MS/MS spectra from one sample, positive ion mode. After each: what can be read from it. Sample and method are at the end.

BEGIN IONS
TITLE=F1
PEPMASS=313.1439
313.1453 772 C19H21O4+ (precursor)
271.9415 45
239.0742 127
228.9085 62
205.0857 234 C12H13O3+
149.0239 999 C8H5O3+
128.9527 46
91.0557 833
END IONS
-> [M+H]+ of C19H20O4; probably Benzyl butyl phthalate, CCCCOC(=O)c1ccccc1C(=O)OCc1ccccc1 or a near isomer. This scan alone may not settle the call. RT = 18.5 min.
Ranked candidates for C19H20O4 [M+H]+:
Benzyl butyl phthalate, CCCCOC(=O)c1ccccc1C(=O)OCc1ccccc1 0.84
not listed 0.16

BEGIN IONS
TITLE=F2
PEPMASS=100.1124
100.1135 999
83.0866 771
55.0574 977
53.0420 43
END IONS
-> Ion formula C6H14N+; adduct and structure open. RT = 18.2 min

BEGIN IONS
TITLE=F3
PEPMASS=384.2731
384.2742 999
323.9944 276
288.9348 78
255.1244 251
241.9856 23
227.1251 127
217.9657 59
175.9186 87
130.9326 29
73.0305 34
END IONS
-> Ion formula probably C21H38NO5+. This scan alone may not settle the call. RT = 18.5 min

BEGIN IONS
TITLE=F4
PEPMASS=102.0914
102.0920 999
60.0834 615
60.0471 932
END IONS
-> Ion formula probably C5H12NO+. RT = 18.1 min

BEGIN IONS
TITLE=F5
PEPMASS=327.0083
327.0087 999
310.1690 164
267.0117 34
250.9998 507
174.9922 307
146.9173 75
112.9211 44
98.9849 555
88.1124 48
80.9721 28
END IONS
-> Ion C9H19Cl3O4P+, likely [M+H]+ of C9H18Cl3O4P; structure open. RT = 18.3 min.
Ranked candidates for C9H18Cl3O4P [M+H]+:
Tris(1-chloro-2-propyl)phosphate, CC(CCl)OP(=O)(OC(C)CCl)OC(C)CCl 0.23
Tris(3-chloropropyl) phosphate, O=P(OCCCCl)(OCCCCl)OCCCCl 0.03
not listed 0.74

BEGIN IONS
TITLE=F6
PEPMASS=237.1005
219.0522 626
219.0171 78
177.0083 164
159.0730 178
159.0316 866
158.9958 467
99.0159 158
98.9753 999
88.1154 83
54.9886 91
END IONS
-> Likely metal adduct ion. RT = 18.6 min

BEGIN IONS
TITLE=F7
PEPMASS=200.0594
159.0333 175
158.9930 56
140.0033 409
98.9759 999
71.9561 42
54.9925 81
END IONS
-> Probably not a sample metabolite as such: calcium adduct ion, CaC7H14NO3+. RT = 18.5 min

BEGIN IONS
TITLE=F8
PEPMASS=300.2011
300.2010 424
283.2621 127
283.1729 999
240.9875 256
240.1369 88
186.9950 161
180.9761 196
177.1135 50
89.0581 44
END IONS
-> Ion formula probably C12H30NO7+. This spectrum alone may not be enough to confirm it. RT = 18.4 min

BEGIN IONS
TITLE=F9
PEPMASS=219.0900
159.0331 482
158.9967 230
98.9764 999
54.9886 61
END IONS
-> Likely metal adduct ion. RT = 18.6 min

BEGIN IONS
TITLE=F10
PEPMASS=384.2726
384.2762 999 C21H38NO5+ (precursor)
323.9904 105
288.9263 90
279.9646 59
255.1249 419 C13H19O5+
227.1282 172 C12H19O4+
217.9633 95
175.9196 120
165.0916 107 C10H13O2+
73.0318 86
END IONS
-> Ion formula probably C21H38NO5+. RT = 18.1 min

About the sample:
Run type: pooled QC
Method: QTOF positive mode
Data set: Metabolomics Workbench ST000777 - GNPS - Metabolic Adaptations to Chronic and Acute Exercise in Overweight Adults (ATX-Study) preliminary data
Keywords: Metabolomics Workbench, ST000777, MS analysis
